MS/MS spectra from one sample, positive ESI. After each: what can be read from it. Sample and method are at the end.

{"id": 1, "precursor": 327.2545, "energy": 25, "charge": "1+", "mz": [327.2537, 98.9850, 81.0708, 271.2278, 95.0864, 109.1019, 83.0865, 97.1020, 217.1953, 225.2218, 295.2290, 123.1180, 111.1175, 174.9930], "i": [100, 58, 27, 27, 26, 26, 20, 19, 19, 16, 16, 14, 14, 13], "assignment": ["C19H35O4+ (precursor)", "", "C6H9+", "", "C7H11+", "C8H13+", "C6H11+", "C7H13+", "", "", "C18H31O3+ (CH4O lost)", "C9H15+", "C8H15+", ""]}
ID: Composition C19H35O4+; not identified further. A better scan would help confirm this. (p = 0.95). It comes off at 12.3 min.

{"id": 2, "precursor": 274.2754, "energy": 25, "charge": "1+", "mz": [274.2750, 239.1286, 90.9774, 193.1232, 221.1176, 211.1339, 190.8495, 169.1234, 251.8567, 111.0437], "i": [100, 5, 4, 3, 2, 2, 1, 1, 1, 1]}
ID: Ion formula probably C16H36NO2+. It comes off at 12.4 min.

{"id": 3, "precursor": 311.2593, "energy": 25, "mz": [275.2019, 293.2123, 279.2322, 164.9214, 81.0707, 95.0864, 109.1022, 311.2629, 247.2063, 135.1172, 141.1276, 123.1175, 125.0966, 142.9394], "i": [100, 91, 48, 48, 44, 39, 38, 36, 33, 26, 24, 24, 22, 21], "assignment": ["", "", "", "", "C6H9+", "C7H11+", "C8H13+", "C19H35O3+ (precursor)", "", "C10H15+", "C9H17O+", "C9H15+", "C8H13O+", ""]}
ID: Ion formula probably C19H35O3+. This spectrum alone may not be enough to confirm it. (p = 0.79) The spectrum may be mixed. It comes off at 12.4 min.

{"id": 4, "precursor": 341.3066, "energy": 25, "charge": "1+", "mz": [299.2589, 341.3067, 95.0867, 97.1020, 83.0863, 281.2479, 109.1021, 263.2370, 81.0708, 245.2277, 123.1175, 267.1956, 111.1175, 90.9778], "i": [100, 60, 41, 39, 35, 32, 32, 31, 30, 29, 21, 19, 16, 15], "assignment": ["", "C21H41O3+ (precursor)", "C7H11+", "C7H13+", "C6H11+", "", "C8H13+", "", "C6H9+", "C18H29+ (C3H12O3 lost)", "C9H15+", "", "C8H15+", ""]}
ID: Likely formula C21H40O3 ([M+H]+, ion C21H41O3+). (p = 0.84). It comes off at 12.4 min.

{"id": 5, "precursor": 251.2017, "energy": 25, "charge": "1+", "mz": [251.2018, 98.9849, 233.1913, 95.0864, 215.1804, 121.1021, 81.0710, 109.1019, 107.0864, 135.1177, 119.0865, 133.1022, 149.0975, 147.1177], "i": [100, 37, 30, 24, 24, 23, 23, 19, 17, 14, 13, 12, 12, 12], "assignment": ["C16H27O2+ (precursor)", "", "C16H25O+ (H2O lost)", "C7H11+", "C16H23+ (2 H2O lost)", "C9H13+", "C6H9+", "C8H13+", "C8H11+", "C10H15+", "C9H11+", "C10H13+", "C10H13O+", "C11H15+"]}
ID: Composition C16H27O2+; not identified further. (p = 1.00). It comes off at 12.4 min.

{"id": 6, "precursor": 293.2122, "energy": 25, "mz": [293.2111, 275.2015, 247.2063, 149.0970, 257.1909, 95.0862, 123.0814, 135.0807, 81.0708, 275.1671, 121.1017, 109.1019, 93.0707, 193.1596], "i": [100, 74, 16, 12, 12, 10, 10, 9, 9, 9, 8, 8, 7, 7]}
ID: Mass differences fit H2O to 275.2015, 2 H2O to 257.1909, CH2O2 to 247.2063. By mass alone: 149.0970 C10H13O+, 123.0814 C8H11O+, 121.1017 C9H13+, 109.1019 C8H13+, 95.0862 C7H11+, 93.0707 C7H9+, 81.0708 C6H9+. It comes off at 12.4 min.

{"id": 7, "precursor": 263.2382, "energy": 25, "charge": "1+", "mz": [263.2383, 245.2269, 81.0708, 109.1021, 95.0866, 121.1021, 123.1177, 147.1177, 133.1019, 161.1336, 175.1494, 80.9487, 149.1334, 93.0709], "i": [100, 57, 27, 20, 20, 18, 17, 15, 15, 13, 11, 10, 10, 9], "assignment": ["C18H31O+ (precursor)", "", "C6H9+", "C8H13+", "C7H11+", "C9H13+", "C9H15+", "C11H15+", "C10H13+", "C12H17+", "C13H19+ (C5H12O lost)", "", "C11H17+", "C7H9+"]}
ID: Composition C18H31O+; not identified further. (p = 1.00). It comes off at 12.4 min.

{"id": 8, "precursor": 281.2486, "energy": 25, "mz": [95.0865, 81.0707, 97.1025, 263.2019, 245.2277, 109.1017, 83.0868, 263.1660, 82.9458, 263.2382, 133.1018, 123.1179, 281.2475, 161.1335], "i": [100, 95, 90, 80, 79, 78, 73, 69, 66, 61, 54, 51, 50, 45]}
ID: Mass differences fit H2O to 263.2382, 2 H2O to 245.2277. Formula candidates: C18H33O2+ (score 0.91, explains 71%). If C18H33O2+: fragments: 263.2382 C18H31O+, 245.2277 C18H29+, 133.1018 C10H13+, 123.1179 C9H15+, 109.1017 C8H13+, 97.1025 C7H13+, 95.0865 C7H11+, 83.0868 C6H11+, 81.0707 C6H9+. The spectrum may be mixed. It comes off at 12.4 min.

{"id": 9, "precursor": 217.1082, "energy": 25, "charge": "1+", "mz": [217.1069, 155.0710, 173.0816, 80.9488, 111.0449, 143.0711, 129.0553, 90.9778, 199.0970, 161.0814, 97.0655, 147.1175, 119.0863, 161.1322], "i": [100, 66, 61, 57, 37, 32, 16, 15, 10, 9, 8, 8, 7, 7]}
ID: By mass alone: 147.1175 C11H15+, 143.0711 C7H11O3+, 129.0553 C6H9O3+, 111.0449 C6H7O2+, 97.0655 C6H9O+. It comes off at 12.4 min.

{"id": 10, "precursor": 313.2749, "energy": 25, "charge": "1+", "mz": [313.2749, 271.2275, 95.0864, 109.1020, 81.0708, 295.2283, 97.1021, 277.2169, 83.0865, 217.1953, 123.1175, 235.2063, 253.2170, 85.1021], "i": [100, 39, 26, 19, 18, 18, 17, 16, 15, 13, 11, 10, 9, 9], "assignment": ["C19H37O3+ (precursor)", "", "C7H11+", "C8H13+", "C6H9+", "", "C7H13+", "", "C6H11+", "", "C9H15+", "", "", "C6H13+"]}
ID: Composition C19H37O3+; not identified further. May be an in-source fragment. (p = 0.99). It comes off at 12.4 min.

{"id": 11, "precursor": 279.1604, "energy": 25, "mz": [149.0240, 95.0864, 81.0708, 109.1021, 261.2227, 80.9488, 121.1019, 243.2114, 123.1173, 135.1173, 93.0709, 107.0864, 149.0960], "i": [100, 13, 9, 9, 8, 7, 6, 5, 5, 5, 5, 4, 3], "assignment": ["C8H5O3+", "C7H11+", "C6H9+", "C8H13+", "", "", "C9H13+", "", "C9H15+", "C10H15+", "C7H9+", "C8H11+", ""]}
ID: Likely formula C16H22O4 ([M+H]+, ion C16H23O4+). (p = 0.95) The spectrum may be mixed. It comes off at 12.4 min.
Ranked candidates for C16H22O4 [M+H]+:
  0.30 Dibutyl phthalate, CCCCOC(=O)c1ccccc1C(=O)OCCCC
  0.06 Diisobutyl phthalate, CC(C)COC(=O)c1ccccc1C(=O)OCC(C)C
  0.64 something else

{"id": 12, "precursor": 383.3324, "energy": 25, "charge": "1+", "mz": [383.3322, 81.0708, 365.3216, 95.0863, 157.1017, 247.2431, 109.1020, 163.1484, 107.0500], "i": [100, 3, 1, 1, 1, 1, 1, 1, 1], "assignment": ["C27H43O+ (precursor)", "C6H9+", "", "C7H11+", "C12H13+", "C18H31+", "C8H13+", "", "C7H7O+"]}
ID: Tentatively 3,5-cholestadien-7-one, CC(C)CCCC(C)C1CCC2C3C(=O)C=C4C=CCCC4(C)C3CCC12C (C27H42O, [M+H]+). Likely class: Steroids and steroid derivatives. (p = 0.51). It comes off at 12.4 min.
Ranked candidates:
  0.51 3,5-cholestadien-7-one, CC(C)CCCC(C)C1CCC2C3C(=O)C=C4C=CCCC4(C)C3CCC12C as [M+H]+
  0.13 CC(C)CCCC(C)C1CCC2C3=CC=C4CC(=O)CCC4(C)C3CCC21C as [M+H]+
  0.04 7-Oxocholesterol, CC(C)CCCC(C)C1CCC2C3C(=O)C=C4CC(O)CCC4(C)C3CCC12C as [M+H-H2O]+
  0.04 CC(C)CCCC(C)C1CCC2C3C(C=O)=C4C=CCCC4(C)C3CCC12C as [M+H]+
  0.28 something else

{"id": 13, "precursor": 518.4078, "energy": 25, "charge": "1+", "mz": [483.3705, 313.2746, 245.1401, 227.1284, 189.1135, 341.2682, 125.0970, 229.9200, 245.1123, 330.8487, 95.0856, 239.1745, 77.0562, 356.1165], "i": [100, 81, 51, 45, 25, 16, 13, 12, 10, 9, 8, 8, 7, 7], "assignment": ["C28H51O6+ (H2O + NH3 lost)", "", "C12H21O5+", "", "C9H17O4+", "", "C8H13O+", "", "", "", "C7H11+", "", "", ""]}
ID: Ion formula probably C28H56NO7+. It comes off at 12.4 min.

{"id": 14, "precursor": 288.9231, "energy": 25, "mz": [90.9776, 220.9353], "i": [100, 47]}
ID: Reads as inorganic or metal-containing ion. (p = 0.65). It comes off at 12.4 min.

{"id": 15, "precursor": 311.2227, "energy": 25, "mz": [275.2017, 293.2113, 279.2329, 81.0708, 95.0863, 109.1020, 121.1018, 135.1176, 164.9212, 142.9393, 141.1280, 123.1181, 247.2064, 311.2227], "i": [100, 97, 50, 41, 40, 35, 31, 30, 30, 24, 23, 23, 23, 22], "assignment": ["", "", "", "C6H9+", "C7H11+", "C8H13+", "C9H13+", "C10H15+", "", "", "C9H17O+", "C9H15+", "", "C18H31O4+ (precursor)"]}
ID: Composition C18H31O4+; not identified further. (p = 1.00). It comes off at 12.4 min.

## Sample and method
Sample origin: Mus musculus
Instrument: Thermo Q Exactive Plus Orbitrap
Study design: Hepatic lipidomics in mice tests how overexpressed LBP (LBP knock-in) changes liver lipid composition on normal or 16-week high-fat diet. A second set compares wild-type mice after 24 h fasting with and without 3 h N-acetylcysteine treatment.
Time: 16 weeks
Treatment: normal diet
Method: positive mode, reversed phase C18
Genotype: LBP overexpression knock-in (LBP KI/KI)
Material: liver
Project: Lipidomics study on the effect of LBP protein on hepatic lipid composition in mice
